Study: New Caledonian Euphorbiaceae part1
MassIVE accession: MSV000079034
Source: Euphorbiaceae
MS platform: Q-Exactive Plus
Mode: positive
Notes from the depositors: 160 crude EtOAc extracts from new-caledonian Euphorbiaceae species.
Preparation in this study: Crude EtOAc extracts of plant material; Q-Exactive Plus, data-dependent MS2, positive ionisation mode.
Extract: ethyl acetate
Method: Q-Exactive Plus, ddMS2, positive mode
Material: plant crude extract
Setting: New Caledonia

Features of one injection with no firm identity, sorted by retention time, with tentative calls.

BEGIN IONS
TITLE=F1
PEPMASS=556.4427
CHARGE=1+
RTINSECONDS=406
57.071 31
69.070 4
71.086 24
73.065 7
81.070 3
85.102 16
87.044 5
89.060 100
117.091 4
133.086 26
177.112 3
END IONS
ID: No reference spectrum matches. No formula scored well. Small ions: 89.060 C4H9O2+, 87.044 C4H7O2+, 85.102 C6H13+, 73.065 C4H9O+, 71.086 C5H11+. Commonly read as 89.060 (polyethylene glycol unit), though other structures fit.

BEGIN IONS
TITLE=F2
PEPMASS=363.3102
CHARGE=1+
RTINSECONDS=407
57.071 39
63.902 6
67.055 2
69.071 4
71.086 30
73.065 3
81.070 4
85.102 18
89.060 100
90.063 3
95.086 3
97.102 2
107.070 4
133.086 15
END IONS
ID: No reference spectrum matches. No formula scored well. Small ions: 89.060 C4H9O2+, 85.102 C6H13+, 71.086 C5H11+. Commonly read as 89.060 (polyethylene glycol unit), though other structures fit.

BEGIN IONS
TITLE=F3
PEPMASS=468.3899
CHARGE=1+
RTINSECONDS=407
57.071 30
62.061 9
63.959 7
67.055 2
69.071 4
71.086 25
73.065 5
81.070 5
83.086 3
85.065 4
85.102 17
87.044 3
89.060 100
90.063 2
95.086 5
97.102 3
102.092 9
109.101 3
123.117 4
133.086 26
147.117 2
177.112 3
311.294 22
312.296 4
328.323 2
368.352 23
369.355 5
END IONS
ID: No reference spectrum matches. No formula scored well. Small ions: 102.092 C5H12NO+, 95.086 C7H11+, 89.060 C4H9O2+, 85.102 C6H13+, 81.070 C6H9+, 73.065 C4H9O+, 71.086 C5H11+. Commonly read as 89.060 (polyethylene glycol unit), though other structures fit.

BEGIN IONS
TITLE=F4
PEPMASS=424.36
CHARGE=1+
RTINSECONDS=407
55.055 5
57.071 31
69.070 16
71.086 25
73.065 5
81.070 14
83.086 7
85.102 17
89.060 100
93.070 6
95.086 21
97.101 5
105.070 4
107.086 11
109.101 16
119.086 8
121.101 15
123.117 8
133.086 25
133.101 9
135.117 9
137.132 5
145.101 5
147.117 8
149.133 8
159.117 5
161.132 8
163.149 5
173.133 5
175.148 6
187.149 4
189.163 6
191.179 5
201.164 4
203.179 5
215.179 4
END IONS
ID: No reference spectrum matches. No formula scored well. Small ions: 161.132 C12H17+, 149.133 C11H17+, 147.117 C11H15+, 123.117 C9H15+, 119.086 C9H11+, 109.101 C8H13+, 107.086 C8H11+, 97.101 C7H13+, 95.086 C7H11+, 93.070 C7H9+, 89.060 C4H9O2+, 85.102 C6H13+, 83.086 C6H11+, 81.070 C6H9+, 73.065 C4H9O+, 71.086 C5H11+, 69.070 C5H9+. Commonly read as 89.060 (polyethylene glycol unit), though other structures fit.

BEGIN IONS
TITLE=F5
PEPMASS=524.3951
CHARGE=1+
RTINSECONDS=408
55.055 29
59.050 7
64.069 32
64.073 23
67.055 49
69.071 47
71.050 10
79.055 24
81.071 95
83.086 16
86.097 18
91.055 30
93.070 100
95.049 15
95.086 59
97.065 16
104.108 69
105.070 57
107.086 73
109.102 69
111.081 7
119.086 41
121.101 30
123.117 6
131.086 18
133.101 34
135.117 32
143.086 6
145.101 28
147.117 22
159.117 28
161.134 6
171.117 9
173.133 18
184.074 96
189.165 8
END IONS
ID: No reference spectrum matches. No formula scored well. Small ions: 173.133 C13H17+, 171.117 C13H15+, 159.117 C12H15+, 147.117 C11H15+, 145.101 C11H13+, 143.086 C11H11+, 131.086 C10H11+, 123.117 C9H15+, 119.086 C9H11+, 111.081 C7H11O+, 109.102 C8H13+, 107.086 C8H11+, 105.070 C8H9+, 104.108 C5H14NO+, 97.065 C6H9O+, 95.086 C7H11+, 95.049 C6H7O+, 93.070 C7H9+, 91.055 C7H7+, 86.097 C5H12N+, 81.071 C6H9+, 79.055 C6H7+. Commonly read as 104.108 (choline), 91.055 (benzyl or tropylium), though other structures fit.

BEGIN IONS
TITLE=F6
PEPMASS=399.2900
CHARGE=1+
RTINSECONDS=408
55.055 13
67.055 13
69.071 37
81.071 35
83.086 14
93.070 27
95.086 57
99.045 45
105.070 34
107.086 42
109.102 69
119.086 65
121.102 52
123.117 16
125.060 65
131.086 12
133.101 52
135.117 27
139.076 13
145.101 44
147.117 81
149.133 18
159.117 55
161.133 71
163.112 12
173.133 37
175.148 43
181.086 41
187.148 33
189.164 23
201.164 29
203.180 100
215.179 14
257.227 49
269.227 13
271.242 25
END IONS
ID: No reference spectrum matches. No formula scored well. Small ions: 173.133 C13H17+, 163.112 C11H15O+, 161.133 C12H17+, 159.117 C12H15+, 149.133 C11H17+, 147.117 C11H15+, 145.101 C11H13+, 139.076 C8H11O2+, 131.086 C10H11+, 125.060 C7H9O2+, 123.117 C9H15+, 119.086 C9H11+, 109.102 C8H13+, 107.086 C8H11+, 105.070 C8H9+, 99.045 C5H7O2+, 95.086 C7H11+, 93.070 C7H9+, 83.086 C6H11+.

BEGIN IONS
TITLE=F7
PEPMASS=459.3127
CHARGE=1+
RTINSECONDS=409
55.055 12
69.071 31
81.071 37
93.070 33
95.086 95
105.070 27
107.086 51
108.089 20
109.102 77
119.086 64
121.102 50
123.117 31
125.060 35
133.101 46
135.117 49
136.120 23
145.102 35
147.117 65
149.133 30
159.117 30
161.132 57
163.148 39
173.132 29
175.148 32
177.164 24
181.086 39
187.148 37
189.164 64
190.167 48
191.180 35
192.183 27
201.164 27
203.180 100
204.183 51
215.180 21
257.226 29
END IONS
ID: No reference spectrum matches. No formula scored well. Small ions: 173.132 C13H17+, 163.148 C12H19+, 161.132 C12H17+, 159.117 C12H15+, 149.133 C11H17+, 147.117 C11H15+, 145.102 C11H13+, 125.060 C7H9O2+, 123.117 C9H15+, 119.086 C9H11+, 109.102 C8H13+, 107.086 C8H11+, 105.070 C8H9+, 95.086 C7H11+, 93.070 C7H9+, 81.071 C6H9+.

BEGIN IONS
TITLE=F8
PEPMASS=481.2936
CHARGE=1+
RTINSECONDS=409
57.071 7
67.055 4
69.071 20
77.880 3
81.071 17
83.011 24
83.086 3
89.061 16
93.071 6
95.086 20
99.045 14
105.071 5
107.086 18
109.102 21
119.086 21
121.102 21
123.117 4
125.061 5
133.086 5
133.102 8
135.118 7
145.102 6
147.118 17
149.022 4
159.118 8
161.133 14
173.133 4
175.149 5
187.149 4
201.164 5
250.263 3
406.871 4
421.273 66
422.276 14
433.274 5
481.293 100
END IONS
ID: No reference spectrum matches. No formula scored well. Small ions: 173.133 C13H17+, 161.133 C12H17+, 123.117 C9H15+, 119.086 C9H11+.

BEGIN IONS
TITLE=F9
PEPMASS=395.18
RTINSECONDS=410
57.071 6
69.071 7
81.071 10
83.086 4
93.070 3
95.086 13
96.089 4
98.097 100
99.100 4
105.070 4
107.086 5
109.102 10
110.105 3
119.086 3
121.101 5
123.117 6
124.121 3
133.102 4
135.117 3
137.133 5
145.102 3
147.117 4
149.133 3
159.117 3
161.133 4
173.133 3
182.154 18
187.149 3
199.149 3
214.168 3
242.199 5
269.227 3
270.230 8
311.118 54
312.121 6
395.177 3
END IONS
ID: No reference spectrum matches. No formula scored well. Small ions: 123.117 C9H15+, 109.102 C8H13+, 98.097 C6H12N+, 95.086 C7H11+.

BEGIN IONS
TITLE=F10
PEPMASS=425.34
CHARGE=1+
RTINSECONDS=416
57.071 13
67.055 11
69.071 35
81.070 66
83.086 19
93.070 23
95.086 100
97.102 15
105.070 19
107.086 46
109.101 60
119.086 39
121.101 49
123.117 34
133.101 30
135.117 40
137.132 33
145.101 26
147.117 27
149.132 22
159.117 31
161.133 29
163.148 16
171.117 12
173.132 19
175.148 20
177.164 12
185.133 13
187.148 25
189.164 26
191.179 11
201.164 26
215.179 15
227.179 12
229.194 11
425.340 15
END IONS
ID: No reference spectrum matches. No formula scored well. Small ions: 173.132 C13H17+, 171.117 C13H15+, 163.148 C12H19+, 161.133 C12H17+, 159.117 C12H15+, 149.132 C11H17+, 147.117 C11H15+, 145.101 C11H13+, 137.132 C10H17+, 123.117 C9H15+, 119.086 C9H11+, 109.101 C8H13+, 107.086 C8H11+, 105.070 C8H9+, 97.102 C7H13+, 95.086 C7H11+, 93.070 C7H9+, 83.086 C6H11+, 81.070 C6H9+, 67.055 C5H7+.

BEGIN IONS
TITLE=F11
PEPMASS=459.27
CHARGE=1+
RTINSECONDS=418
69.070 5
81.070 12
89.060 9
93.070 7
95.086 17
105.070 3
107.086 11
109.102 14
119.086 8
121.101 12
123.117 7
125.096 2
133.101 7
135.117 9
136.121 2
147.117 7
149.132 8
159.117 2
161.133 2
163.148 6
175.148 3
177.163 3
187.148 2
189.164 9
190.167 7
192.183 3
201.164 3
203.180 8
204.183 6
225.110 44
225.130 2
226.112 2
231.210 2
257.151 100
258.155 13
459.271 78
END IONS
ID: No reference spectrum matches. No formula scored well. Small ions: 163.148 C12H19+, 149.132 C11H17+, 147.117 C11H15+, 123.117 C9H15+, 119.086 C9H11+, 109.102 C8H13+, 107.086 C8H11+, 95.086 C7H11+, 93.070 C7H9+, 89.060 C4H9O2+, 81.070 C6H9+, 69.070 C5H9+.

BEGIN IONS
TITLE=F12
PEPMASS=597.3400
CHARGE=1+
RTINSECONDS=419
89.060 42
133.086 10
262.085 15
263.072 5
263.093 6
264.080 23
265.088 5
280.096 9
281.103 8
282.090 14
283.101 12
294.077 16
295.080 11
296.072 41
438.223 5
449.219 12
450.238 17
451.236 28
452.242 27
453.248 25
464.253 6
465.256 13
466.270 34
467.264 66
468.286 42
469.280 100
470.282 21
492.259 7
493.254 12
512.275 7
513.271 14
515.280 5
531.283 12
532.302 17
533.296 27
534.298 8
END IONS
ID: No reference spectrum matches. No formula scored well. Small ions: 89.060 C4H9O2+. Commonly read as 89.060 (polyethylene glycol unit), though other structures fit.

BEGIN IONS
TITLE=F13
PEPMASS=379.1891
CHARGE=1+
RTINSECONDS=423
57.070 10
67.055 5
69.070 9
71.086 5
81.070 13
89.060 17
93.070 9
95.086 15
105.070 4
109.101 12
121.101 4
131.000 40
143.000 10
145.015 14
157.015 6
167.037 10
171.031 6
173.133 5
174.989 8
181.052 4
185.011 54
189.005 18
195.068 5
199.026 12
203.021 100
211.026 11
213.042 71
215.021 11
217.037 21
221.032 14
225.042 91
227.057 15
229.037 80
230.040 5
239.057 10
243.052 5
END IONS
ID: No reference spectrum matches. No formula scored well. Small ions: 173.133 C13H17+, 109.101 C8H13+, 95.086 C7H11+, 93.070 C7H9+, 89.060 C4H9O2+, 81.070 C6H9+, 69.070 C5H9+, 67.055 C5H7+, 57.070 C4H9+. Commonly read as 89.060 (polyethylene glycol unit), though other structures fit.

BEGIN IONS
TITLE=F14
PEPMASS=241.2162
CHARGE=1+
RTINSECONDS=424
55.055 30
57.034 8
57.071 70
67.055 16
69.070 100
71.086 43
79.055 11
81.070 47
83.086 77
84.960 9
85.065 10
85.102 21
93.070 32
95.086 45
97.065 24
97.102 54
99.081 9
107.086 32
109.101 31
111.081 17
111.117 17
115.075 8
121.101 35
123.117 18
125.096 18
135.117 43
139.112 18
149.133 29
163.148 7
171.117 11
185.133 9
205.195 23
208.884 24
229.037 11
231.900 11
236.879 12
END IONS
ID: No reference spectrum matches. No formula scored well. Small ions: 139.112 C9H15O+, 125.096 C8H13O+, 123.117 C9H15+, 115.075 C6H11O2+, 111.117 C8H15+, 111.081 C7H11O+, 109.101 C8H13+, 99.081 C6H11O+, 97.102 C7H13+, 97.065 C6H9O+, 95.086 C7H11+, 85.102 C6H13+, 85.065 C5H9O+, 83.086 C6H11+, 81.070 C6H9+, 71.086 C5H11+, 69.070 C5H9+, 67.055 C5H7+, 57.034 C3H5O+.

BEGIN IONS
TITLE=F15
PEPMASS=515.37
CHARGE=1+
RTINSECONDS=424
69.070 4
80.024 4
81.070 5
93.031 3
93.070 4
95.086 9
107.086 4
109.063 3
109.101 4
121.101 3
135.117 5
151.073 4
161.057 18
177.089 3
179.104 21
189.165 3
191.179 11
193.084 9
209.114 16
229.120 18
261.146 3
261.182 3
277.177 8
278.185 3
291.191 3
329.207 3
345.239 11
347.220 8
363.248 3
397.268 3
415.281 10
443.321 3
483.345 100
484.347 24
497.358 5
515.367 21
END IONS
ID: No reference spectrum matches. No formula scored well. Small ions: 95.086 C7H11+, 81.070 C6H9+.
